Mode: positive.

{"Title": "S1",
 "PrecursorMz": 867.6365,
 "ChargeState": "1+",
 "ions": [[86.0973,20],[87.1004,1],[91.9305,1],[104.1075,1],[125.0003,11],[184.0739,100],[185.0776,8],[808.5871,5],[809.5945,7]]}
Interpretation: Ion formula probably C49H89NO9P+. Observed at 748 s.

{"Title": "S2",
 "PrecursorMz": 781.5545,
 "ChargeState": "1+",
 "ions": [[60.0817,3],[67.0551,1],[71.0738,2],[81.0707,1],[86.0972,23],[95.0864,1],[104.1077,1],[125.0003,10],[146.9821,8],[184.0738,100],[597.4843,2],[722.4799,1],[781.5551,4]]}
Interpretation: A weak lead: PC 36:5, C44H78NO8P, [M+H]+. The selected precursor is its M+1 isotope peak. Confidence 0.56. Observed at 758 s.

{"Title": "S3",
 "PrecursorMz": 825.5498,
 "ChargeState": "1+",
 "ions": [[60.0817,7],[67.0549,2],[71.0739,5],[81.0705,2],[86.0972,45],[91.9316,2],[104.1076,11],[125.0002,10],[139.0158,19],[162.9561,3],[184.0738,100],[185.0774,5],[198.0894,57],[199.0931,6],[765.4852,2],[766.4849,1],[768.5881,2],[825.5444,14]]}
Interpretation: By mass alone: 104.1076 C5H14NO+, 86.0972 C5H12N+, 60.0817 C3H10N+. No confident formula. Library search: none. Observed at 779 s.

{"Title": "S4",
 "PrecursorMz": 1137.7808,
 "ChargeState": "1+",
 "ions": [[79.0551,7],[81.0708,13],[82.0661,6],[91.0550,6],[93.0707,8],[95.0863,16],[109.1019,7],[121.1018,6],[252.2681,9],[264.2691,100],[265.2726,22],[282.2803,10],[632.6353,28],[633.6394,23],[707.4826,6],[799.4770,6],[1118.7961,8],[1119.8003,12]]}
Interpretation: By mass alone: 121.1018 C9H13+, 109.1019 C8H13+, 95.0863 C7H11+, 93.0707 C7H9+, 91.0550 C7H7+, 82.0661 C5H8N+, 81.0708 C6H9+, 79.0551 C6H7+. No confident formula. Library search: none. Observed at 847 s.

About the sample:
Organism: Homo sapiens
Instrument: Q-Exactive
Preparation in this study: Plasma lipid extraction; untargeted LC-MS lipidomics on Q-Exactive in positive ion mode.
Method: positive mode LC-MS, Q-Exactive
Material: plasma
Clinical group: normal control
Data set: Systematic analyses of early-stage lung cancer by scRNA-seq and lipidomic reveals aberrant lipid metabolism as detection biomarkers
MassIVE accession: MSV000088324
